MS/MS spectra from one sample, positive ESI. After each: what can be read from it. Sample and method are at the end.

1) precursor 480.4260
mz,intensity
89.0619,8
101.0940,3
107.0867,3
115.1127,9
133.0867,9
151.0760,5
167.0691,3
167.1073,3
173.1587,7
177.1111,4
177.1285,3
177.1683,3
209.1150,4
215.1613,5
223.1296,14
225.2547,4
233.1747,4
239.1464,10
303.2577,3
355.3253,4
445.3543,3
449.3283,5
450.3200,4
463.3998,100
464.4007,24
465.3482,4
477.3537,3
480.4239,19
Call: Likely formula C26H54O6 ([M+NH4]+, ion C26H58NO6+). Class: Organooxygen compounds. This scan alone may not settle the call. RT 8.3 min.
Chance of each structure for C26H54O6 [M+NH4]+: 0.42 2-[2-[2-[2-(2-hexadecoxyethoxy)ethoxy]ethoxy]ethoxy]ethanol, CCCCCCCCCCCCCCCCOCCOCCOCCOCCOCCO; 0.58 other
Assigned peaks: 115.1127 = C7H15O+; 151.0760 = C9H11O2+; 233.1747 = C12H25O4+; 463.3998 = C26H55O6+ loss of NH3; 480.4239 = precursor

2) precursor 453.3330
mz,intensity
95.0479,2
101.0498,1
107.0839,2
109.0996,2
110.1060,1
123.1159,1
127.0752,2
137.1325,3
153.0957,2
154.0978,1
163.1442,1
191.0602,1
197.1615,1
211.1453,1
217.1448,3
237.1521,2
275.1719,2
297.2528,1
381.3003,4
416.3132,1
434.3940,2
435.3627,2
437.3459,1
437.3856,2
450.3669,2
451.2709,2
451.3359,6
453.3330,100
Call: Ion formula probably C30H45O3+. This scan alone may not settle the call. RT 8.3 min.

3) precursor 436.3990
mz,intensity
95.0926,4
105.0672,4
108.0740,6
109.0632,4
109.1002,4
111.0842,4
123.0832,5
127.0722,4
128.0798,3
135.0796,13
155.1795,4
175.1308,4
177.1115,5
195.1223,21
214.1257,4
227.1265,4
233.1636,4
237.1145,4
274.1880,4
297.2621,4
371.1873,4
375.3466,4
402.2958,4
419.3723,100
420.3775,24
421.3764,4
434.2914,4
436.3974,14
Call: Likely formula C24H50O5 ([M+NH4]+, ion C24H54NO5+). This scan alone may not settle the call. RT 8.3 min.
Chance of each structure for C24H50O5 [M+NH4]+: 0.45 2-[2-[2-(2-hexadecoxyethoxy)ethoxy]ethoxy]ethanol, CCCCCCCCCCCCCCCCOCCOCCOCCOCCO; 0.55 other
Assigned peaks: 135.0796 = C9H11O+; 195.1223 = C8H19O5+; 375.3466 = C22H47O4+ loss of C2H7NO; 419.3723 = C24H51O5+ loss of NH3; 436.3974 = precursor

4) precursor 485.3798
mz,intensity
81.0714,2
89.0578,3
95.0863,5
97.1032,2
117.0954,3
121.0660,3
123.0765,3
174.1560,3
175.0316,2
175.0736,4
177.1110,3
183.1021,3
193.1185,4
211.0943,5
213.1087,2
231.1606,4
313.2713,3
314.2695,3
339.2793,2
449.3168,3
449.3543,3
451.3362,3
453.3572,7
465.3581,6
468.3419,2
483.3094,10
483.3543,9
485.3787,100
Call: Ion formula probably C26H54NaO6+. Another ion of the same compound would help confirm this. RT 8.3 min.

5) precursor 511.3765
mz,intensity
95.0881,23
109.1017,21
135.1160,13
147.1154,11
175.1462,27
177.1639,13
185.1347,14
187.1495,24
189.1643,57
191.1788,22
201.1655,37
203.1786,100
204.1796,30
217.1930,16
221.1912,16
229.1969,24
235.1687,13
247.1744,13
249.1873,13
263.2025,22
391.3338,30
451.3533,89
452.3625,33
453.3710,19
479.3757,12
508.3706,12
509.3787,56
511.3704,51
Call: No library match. No formula scored well. Losses from the precursor: C2H4O2 to 451.3533. Low-mass fragments fit 109.1017 C8H13+. RT 8.3 min.

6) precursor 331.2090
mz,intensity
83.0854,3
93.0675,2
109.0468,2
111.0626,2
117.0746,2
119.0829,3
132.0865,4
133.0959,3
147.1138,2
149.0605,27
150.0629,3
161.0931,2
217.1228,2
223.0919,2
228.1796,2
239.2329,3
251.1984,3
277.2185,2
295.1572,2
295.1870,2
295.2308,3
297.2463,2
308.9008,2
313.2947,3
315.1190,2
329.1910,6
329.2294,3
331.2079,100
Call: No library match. No formula scored well. Losses from the precursor: HCl to 295.2308. Low-mass fragments fit 133.0959 C5H13N2O2+, 83.0854 C6H11+. RT 8.3 min.

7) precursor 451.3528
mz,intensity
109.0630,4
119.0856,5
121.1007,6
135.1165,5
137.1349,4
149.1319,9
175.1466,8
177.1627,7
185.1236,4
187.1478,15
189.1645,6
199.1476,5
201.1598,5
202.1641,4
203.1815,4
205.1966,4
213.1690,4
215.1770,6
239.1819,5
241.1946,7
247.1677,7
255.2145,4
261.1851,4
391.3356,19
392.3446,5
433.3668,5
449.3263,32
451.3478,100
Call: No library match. No formula scored well. Low-mass fragments fit 149.1319 C11H17+, 135.1165 C10H15+, 121.1007 C9H13+, 119.0856 C9H11+. RT 8.3 min.

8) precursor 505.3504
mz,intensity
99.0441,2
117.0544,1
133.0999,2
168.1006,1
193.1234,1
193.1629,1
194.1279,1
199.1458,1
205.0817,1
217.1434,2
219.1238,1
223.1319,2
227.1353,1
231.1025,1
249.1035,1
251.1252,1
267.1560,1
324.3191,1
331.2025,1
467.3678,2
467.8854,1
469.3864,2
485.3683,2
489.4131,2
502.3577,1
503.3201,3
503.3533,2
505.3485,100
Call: Composition C28H50NaO6+; not identified further. Another ion of the same compound would help confirm this. RT 8.3 min.

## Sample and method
Source given for the study: Homo sapiens
Mass spectrometer: maXis
Preparation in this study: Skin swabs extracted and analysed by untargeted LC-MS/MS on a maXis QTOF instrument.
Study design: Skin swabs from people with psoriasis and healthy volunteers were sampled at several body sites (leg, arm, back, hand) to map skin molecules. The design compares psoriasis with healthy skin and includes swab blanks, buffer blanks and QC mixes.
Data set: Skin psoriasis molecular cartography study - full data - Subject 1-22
Tags: Skin, Psoriasis
